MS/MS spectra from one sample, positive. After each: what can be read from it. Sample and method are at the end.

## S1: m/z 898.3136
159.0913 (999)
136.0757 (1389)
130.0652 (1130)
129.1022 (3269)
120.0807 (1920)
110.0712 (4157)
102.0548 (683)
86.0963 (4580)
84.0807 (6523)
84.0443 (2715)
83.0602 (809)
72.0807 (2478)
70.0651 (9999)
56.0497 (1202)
Small ions: 159.0913 C10H11N2+, 130.0652 C9H8N+, 110.0712 C5H8N3+, 102.0548 C4H8NO2+, 86.0963 C5H12N+, 84.0807 C5H10N+, 84.0443 C4H6NO+, 83.0602 C4H7N2+, 72.0807 C4H10N+, 70.0651 C4H8N+, 56.0497 C3H6N+. No confident formula. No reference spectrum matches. tR 4.9 min.

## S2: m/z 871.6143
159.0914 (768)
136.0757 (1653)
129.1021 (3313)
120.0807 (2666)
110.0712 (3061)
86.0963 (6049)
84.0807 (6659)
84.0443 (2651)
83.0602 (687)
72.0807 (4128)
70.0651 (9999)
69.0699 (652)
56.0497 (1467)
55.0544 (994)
Small ions: 159.0914 C10H11N2+, 110.0712 C5H8N3+, 86.0963 C5H12N+, 84.0807 C5H10N+, 84.0443 C4H6NO+, 83.0602 C4H7N2+, 72.0807 C4H10N+, 70.0651 C4H8N+, 69.0699 C5H9+, 56.0497 C3H6N+, 55.0544 C4H7+. No confident formula. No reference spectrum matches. tR 4.9 min.

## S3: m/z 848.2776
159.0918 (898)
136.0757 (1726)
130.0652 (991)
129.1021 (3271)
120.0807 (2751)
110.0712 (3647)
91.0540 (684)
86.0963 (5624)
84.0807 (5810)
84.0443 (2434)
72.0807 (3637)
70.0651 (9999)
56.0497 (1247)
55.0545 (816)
Small ions: 159.0918 C10H11N2+, 130.0652 C9H8N+, 110.0712 C5H8N3+, 91.0540 C7H7+, 86.0963 C5H12N+, 84.0807 C5H10N+, 84.0443 C4H6NO+, 72.0807 C4H10N+, 70.0651 C4H8N+, 56.0497 C3H6N+, 55.0545 C4H7+. No confident formula. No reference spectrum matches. tR 4.9 min.

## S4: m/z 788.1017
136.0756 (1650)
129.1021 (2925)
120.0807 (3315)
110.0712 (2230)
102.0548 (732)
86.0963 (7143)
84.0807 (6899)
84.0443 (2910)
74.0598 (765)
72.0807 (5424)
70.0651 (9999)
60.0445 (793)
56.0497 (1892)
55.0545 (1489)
Small ions: 110.0712 C5H8N3+, 102.0548 C4H8NO2+, 86.0963 C5H12N+, 84.0807 C5H10N+, 84.0443 C4H6NO+, 74.0598 C3H8NO+, 72.0807 C4H10N+, 70.0651 C4H8N+, 60.0445 C2H6NO+, 56.0497 C3H6N+, 55.0545 C4H7+. No confident formula. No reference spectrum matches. tR 4.9 min.

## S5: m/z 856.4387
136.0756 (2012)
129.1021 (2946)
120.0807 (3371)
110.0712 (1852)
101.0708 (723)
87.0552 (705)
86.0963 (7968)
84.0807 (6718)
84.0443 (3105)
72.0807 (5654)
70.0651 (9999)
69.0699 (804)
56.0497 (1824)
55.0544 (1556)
Small ions: 110.0712 C5H8N3+, 101.0708 C4H9N2O+, 87.0552 C3H7N2O+, 86.0963 C5H12N+, 84.0807 C5H10N+, 84.0443 C4H6NO+, 72.0807 C4H10N+, 70.0651 C4H8N+, 69.0699 C5H9+, 56.0497 C3H6N+, 55.0544 C4H7+. No confident formula. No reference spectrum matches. tR 4.9 min.

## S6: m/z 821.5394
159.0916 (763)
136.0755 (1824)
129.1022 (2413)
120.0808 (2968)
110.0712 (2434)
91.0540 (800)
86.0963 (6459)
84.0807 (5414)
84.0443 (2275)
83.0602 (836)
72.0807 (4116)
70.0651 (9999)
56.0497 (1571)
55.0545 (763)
Small ions: 159.0916 C10H11N2+, 110.0712 C5H8N3+, 91.0540 C7H7+, 86.0963 C5H12N+, 84.0807 C5H10N+, 84.0443 C4H6NO+, 83.0602 C4H7N2+, 72.0807 C4H10N+, 70.0651 C4H8N+, 56.0497 C3H6N+, 55.0545 C4H7+. No confident formula. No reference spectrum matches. tR 4.9 min.

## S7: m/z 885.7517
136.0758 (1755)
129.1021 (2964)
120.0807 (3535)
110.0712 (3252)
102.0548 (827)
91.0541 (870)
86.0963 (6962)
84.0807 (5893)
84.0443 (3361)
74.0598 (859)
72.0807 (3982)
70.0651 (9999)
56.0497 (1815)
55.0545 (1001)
Small ions: 110.0712 C5H8N3+, 102.0548 C4H8NO2+, 91.0541 C7H7+, 86.0963 C5H12N+, 84.0807 C5H10N+, 84.0443 C4H6NO+, 74.0598 C3H8NO+, 72.0807 C4H10N+, 70.0651 C4H8N+, 56.0497 C3H6N+, 55.0545 C4H7+. No confident formula. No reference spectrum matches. tR 4.9 min.

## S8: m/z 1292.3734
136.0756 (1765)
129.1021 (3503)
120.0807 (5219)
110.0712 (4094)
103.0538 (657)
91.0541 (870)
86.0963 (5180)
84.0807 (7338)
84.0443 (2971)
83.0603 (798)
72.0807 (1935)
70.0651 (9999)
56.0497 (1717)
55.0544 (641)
Small ions: 110.0712 C5H8N3+, 103.0538 C8H7+, 91.0541 C7H7+, 86.0963 C5H12N+, 84.0807 C5H10N+, 84.0443 C4H6NO+, 83.0603 C4H7N2+, 72.0807 C4H10N+, 70.0651 C4H8N+, 56.0497 C3H6N+, 55.0544 C4H7+. No confident formula. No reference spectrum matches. tR 4.9 min.

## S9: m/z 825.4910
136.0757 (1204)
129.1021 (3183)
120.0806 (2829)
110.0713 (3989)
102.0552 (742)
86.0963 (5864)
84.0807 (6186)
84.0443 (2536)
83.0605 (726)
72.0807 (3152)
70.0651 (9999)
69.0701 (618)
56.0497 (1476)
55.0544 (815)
Small ions: 110.0713 C5H8N3+, 102.0552 C4H8NO2+, 86.0963 C5H12N+, 84.0807 C5H10N+, 84.0443 C4H6NO+, 83.0605 C4H7N2+, 72.0807 C4H10N+, 70.0651 C4H8N+, 69.0701 C5H9+, 56.0497 C3H6N+, 55.0544 C4H7+. No confident formula. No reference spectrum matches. tR 4.9 min.

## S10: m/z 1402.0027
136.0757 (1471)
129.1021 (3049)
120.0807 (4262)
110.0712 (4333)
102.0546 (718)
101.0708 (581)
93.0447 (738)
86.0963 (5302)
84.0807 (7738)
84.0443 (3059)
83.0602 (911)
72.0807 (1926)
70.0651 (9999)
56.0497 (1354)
Small ions: 110.0712 C5H8N3+, 102.0546 C4H8NO2+, 101.0708 C4H9N2O+, 93.0447 C5H5N2+, 86.0963 C5H12N+, 84.0807 C5H10N+, 84.0443 C4H6NO+, 83.0602 C4H7N2+, 72.0807 C4H10N+, 70.0651 C4H8N+, 56.0497 C3H6N+. No confident formula. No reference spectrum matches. tR 4.9 min.

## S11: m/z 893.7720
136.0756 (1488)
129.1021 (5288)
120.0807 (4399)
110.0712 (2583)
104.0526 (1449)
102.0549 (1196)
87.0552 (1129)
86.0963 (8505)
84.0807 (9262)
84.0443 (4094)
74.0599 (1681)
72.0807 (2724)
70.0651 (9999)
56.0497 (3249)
Small ions: 110.0712 C5H8N3+, 102.0549 C4H8NO2+, 87.0552 C3H7N2O+, 86.0963 C5H12N+, 84.0807 C5H10N+, 84.0443 C4H6NO+, 74.0599 C3H8NO+, 72.0807 C4H10N+, 70.0651 C4H8N+, 56.0497 C3H6N+. No confident formula. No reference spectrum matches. tR 4.9 min.

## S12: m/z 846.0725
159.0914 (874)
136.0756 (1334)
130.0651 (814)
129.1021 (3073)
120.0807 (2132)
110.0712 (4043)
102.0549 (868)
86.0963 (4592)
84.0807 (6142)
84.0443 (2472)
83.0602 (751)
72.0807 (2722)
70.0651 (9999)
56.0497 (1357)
Small ions: 159.0914 C10H11N2+, 130.0651 C9H8N+, 110.0712 C5H8N3+, 102.0549 C4H8NO2+, 86.0963 C5H12N+, 84.0807 C5H10N+, 84.0443 C4H6NO+, 83.0602 C4H7N2+, 72.0807 C4H10N+, 70.0651 C4H8N+, 56.0497 C3H6N+. No confident formula. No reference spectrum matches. tR 4.9 min.

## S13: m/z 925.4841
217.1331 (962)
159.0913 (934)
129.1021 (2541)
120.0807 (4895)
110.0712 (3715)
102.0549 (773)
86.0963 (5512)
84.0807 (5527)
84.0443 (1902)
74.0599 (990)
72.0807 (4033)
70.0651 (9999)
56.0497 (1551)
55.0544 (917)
Small ions: 159.0913 C10H11N2+, 110.0712 C5H8N3+, 102.0549 C4H8NO2+, 86.0963 C5H12N+, 84.0807 C5H10N+, 84.0443 C4H6NO+, 74.0599 C3H8NO+, 72.0807 C4H10N+, 70.0651 C4H8N+, 56.0497 C3H6N+, 55.0544 C4H7+. No confident formula. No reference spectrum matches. tR 5.0 min.

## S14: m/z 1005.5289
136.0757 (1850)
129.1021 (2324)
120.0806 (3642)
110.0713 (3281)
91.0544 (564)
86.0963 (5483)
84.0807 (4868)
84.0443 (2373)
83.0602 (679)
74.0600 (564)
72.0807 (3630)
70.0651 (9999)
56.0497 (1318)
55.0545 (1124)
Small ions: 110.0713 C5H8N3+, 91.0544 C7H7+, 86.0963 C5H12N+, 84.0807 C5H10N+, 84.0443 C4H6NO+, 83.0602 C4H7N2+, 74.0600 C3H8NO+, 72.0807 C4H10N+, 70.0651 C4H8N+, 56.0497 C3H6N+, 55.0545 C4H7+. No confident formula. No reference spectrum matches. tR 5.0 min.

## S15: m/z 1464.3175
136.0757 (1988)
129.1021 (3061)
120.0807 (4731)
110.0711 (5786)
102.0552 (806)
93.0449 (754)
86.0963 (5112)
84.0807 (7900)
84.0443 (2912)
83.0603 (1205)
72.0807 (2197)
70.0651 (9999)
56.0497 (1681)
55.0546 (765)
Small ions: 110.0711 C5H8N3+, 102.0552 C4H8NO2+, 93.0449 C5H5N2+, 86.0963 C5H12N+, 84.0807 C5H10N+, 84.0443 C4H6NO+, 83.0603 C4H7N2+, 72.0807 C4H10N+, 70.0651 C4H8N+, 56.0497 C3H6N+, 55.0546 C4H7+. No confident formula. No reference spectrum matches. tR 5.0 min.

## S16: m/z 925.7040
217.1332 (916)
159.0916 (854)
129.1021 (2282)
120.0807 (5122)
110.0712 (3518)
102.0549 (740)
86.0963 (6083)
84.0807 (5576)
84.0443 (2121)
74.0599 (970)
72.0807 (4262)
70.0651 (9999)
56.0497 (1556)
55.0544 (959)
Small ions: 159.0916 C10H11N2+, 110.0712 C5H8N3+, 102.0549 C4H8NO2+, 86.0963 C5H12N+, 84.0807 C5H10N+, 84.0443 C4H6NO+, 74.0599 C3H8NO+, 72.0807 C4H10N+, 70.0651 C4H8N+, 56.0497 C3H6N+, 55.0544 C4H7+. No confident formula. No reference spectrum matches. tR 5.0 min.

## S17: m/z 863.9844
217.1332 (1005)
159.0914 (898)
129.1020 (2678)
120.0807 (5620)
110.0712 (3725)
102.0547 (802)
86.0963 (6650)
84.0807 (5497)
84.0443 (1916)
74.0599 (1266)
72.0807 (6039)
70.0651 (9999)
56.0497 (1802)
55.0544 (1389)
Small ions: 159.0914 C10H11N2+, 110.0712 C5H8N3+, 102.0547 C4H8NO2+, 86.0963 C5H12N+, 84.0807 C5H10N+, 84.0443 C4H6NO+, 74.0599 C3H8NO+, 72.0807 C4H10N+, 70.0651 C4H8N+, 56.0497 C3H6N+, 55.0544 C4H7+. No confident formula. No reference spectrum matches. tR 5.0 min.

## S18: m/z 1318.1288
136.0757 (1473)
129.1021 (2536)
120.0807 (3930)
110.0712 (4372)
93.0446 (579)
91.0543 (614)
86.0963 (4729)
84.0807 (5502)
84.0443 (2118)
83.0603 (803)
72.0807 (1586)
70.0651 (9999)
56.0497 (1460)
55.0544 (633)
Small ions: 110.0712 C5H8N3+, 93.0446 C5H5N2+, 91.0543 C7H7+, 86.0963 C5H12N+, 84.0807 C5H10N+, 84.0443 C4H6NO+, 83.0603 C4H7N2+, 72.0807 C4H10N+, 70.0651 C4H8N+, 56.0497 C3H6N+, 55.0544 C4H7+. No confident formula. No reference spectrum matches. tR 5.0 min.

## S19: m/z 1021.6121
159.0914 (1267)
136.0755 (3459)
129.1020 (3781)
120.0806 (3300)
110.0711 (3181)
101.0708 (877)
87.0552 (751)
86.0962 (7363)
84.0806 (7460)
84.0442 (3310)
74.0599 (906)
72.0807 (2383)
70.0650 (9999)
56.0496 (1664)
Small ions: 159.0914 C10H11N2+, 110.0711 C5H8N3+, 101.0708 C4H9N2O+, 87.0552 C3H7N2O+, 86.0962 C5H12N+, 84.0806 C5H10N+, 84.0442 C4H6NO+, 74.0599 C3H8NO+, 72.0807 C4H10N+, 70.0650 C4H8N+, 56.0496 C3H6N+. No confident formula. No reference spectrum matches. tR 5.0 min.

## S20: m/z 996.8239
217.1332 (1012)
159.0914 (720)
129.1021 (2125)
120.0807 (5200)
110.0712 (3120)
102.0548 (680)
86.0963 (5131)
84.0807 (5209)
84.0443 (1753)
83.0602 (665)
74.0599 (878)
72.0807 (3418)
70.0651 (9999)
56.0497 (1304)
Small ions: 159.0914 C10H11N2+, 110.0712 C5H8N3+, 102.0548 C4H8NO2+, 86.0963 C5H12N+, 84.0807 C5H10N+, 84.0443 C4H6NO+, 83.0602 C4H7N2+, 74.0599 C3H8NO+, 72.0807 C4H10N+, 70.0651 C4H8N+, 56.0497 C3H6N+. No confident formula. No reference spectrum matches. tR 5.0 min.

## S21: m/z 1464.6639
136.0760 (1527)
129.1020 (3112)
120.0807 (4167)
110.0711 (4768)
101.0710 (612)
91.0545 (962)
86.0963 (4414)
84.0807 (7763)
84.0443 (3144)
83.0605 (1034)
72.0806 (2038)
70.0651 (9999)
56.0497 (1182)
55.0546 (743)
Small ions: 110.0711 C5H8N3+, 101.0710 C4H9N2O+, 91.0545 C7H7+, 86.0963 C5H12N+, 84.0807 C5H10N+, 84.0443 C4H6NO+, 83.0605 C4H7N2+, 72.0806 C4H10N+, 70.0651 C4H8N+, 56.0497 C3H6N+, 55.0546 C4H7+. No confident formula. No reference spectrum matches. tR 5.0 min.

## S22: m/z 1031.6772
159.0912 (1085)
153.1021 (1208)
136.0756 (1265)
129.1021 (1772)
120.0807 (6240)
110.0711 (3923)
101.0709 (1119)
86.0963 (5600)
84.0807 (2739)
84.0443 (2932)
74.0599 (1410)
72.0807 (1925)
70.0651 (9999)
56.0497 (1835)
Small ions: 159.0912 C10H11N2+, 153.1021 C8H13N2O+, 110.0711 C5H8N3+, 101.0709 C4H9N2O+, 86.0963 C5H12N+, 84.0807 C5H10N+, 84.0443 C4H6NO+, 74.0599 C3H8NO+, 72.0807 C4H10N+, 70.0651 C4H8N+, 56.0497 C3H6N+. No confident formula. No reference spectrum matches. tR 5.0 min.

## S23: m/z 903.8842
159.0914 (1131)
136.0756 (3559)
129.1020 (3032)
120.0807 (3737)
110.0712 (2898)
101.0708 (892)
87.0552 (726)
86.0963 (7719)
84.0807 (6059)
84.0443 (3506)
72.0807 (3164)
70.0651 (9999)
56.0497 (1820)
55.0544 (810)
Small ions: 159.0914 C10H11N2+, 110.0712 C5H8N3+, 101.0708 C4H9N2O+, 87.0552 C3H7N2O+, 86.0963 C5H12N+, 84.0807 C5H10N+, 84.0443 C4H6NO+, 72.0807 C4H10N+, 70.0651 C4H8N+, 56.0497 C3H6N+, 55.0544 C4H7+. No confident formula. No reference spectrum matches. tR 5.0 min.

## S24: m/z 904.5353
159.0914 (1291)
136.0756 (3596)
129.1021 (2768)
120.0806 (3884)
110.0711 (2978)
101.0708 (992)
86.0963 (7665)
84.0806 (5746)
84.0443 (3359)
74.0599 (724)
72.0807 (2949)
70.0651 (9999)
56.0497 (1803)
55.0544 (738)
Small ions: 159.0914 C10H11N2+, 110.0711 C5H8N3+, 101.0708 C4H9N2O+, 86.0963 C5H12N+, 84.0806 C5H10N+, 84.0443 C4H6NO+, 74.0599 C3H8NO+, 72.0807 C4H10N+, 70.0651 C4H8N+, 56.0497 C3H6N+, 55.0544 C4H7+. No confident formula. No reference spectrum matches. tR 5.0 min.

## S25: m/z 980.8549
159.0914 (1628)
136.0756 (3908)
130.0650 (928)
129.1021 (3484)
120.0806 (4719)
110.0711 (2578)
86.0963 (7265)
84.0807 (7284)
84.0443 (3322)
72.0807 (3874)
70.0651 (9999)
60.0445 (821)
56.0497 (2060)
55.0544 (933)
Small ions: 159.0914 C10H11N2+, 130.0650 C9H8N+, 110.0711 C5H8N3+, 86.0963 C5H12N+, 84.0807 C5H10N+, 84.0443 C4H6NO+, 72.0807 C4H10N+, 70.0651 C4H8N+, 60.0445 C2H6NO+, 56.0497 C3H6N+, 55.0544 C4H7+. No confident formula. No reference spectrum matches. tR 5.0 min.

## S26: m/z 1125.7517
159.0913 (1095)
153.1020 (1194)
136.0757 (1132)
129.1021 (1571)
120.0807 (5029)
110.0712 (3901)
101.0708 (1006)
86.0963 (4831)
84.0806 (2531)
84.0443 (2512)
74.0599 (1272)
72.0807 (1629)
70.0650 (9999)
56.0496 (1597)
Small ions: 159.0913 C10H11N2+, 153.1020 C8H13N2O+, 110.0712 C5H8N3+, 101.0708 C4H9N2O+, 86.0963 C5H12N+, 84.0806 C5H10N+, 84.0443 C4H6NO+, 74.0599 C3H8NO+, 72.0807 C4H10N+, 70.0650 C4H8N+, 56.0496 C3H6N+. No confident formula. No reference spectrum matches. tR 5.0 min.

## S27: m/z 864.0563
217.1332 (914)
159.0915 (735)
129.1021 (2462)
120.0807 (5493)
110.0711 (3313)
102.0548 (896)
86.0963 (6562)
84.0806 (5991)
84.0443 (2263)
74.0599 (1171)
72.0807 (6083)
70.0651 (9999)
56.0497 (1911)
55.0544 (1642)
Small ions: 159.0915 C10H11N2+, 110.0711 C5H8N3+, 102.0548 C4H8NO2+, 86.0963 C5H12N+, 84.0806 C5H10N+, 84.0443 C4H6NO+, 74.0599 C3H8NO+, 72.0807 C4H10N+, 70.0651 C4H8N+, 56.0497 C3H6N+, 55.0544 C4H7+. No confident formula. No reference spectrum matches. tR 5.0 min.

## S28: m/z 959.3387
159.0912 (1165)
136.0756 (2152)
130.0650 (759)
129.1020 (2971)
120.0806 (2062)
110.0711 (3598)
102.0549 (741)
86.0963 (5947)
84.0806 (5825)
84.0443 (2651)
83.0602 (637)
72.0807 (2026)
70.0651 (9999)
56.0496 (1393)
Small ions: 159.0912 C10H11N2+, 130.0650 C9H8N+, 110.0711 C5H8N3+, 102.0549 C4H8NO2+, 86.0963 C5H12N+, 84.0806 C5H10N+, 84.0443 C4H6NO+, 83.0602 C4H7N2+, 72.0807 C4H10N+, 70.0651 C4H8N+, 56.0496 C3H6N+. No confident formula. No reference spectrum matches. tR 5.0 min.

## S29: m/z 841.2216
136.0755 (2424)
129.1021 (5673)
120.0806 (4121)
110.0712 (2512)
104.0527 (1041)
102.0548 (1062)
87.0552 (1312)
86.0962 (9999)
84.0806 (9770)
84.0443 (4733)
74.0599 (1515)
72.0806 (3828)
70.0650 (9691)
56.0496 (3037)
Small ions: 110.0712 C5H8N3+, 102.0548 C4H8NO2+, 87.0552 C3H7N2O+, 86.0962 C5H12N+, 84.0806 C5H10N+, 84.0443 C4H6NO+, 74.0599 C3H8NO+, 72.0806 C4H10N+, 70.0650 C4H8N+, 56.0496 C3H6N+. No confident formula. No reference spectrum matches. tR 5.0 min.

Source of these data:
Species: Mus musculus
Acquired on: Q Exactive
Extract: 70% methanol
Material: liver
Project: BAAT knockout mouse metabolome
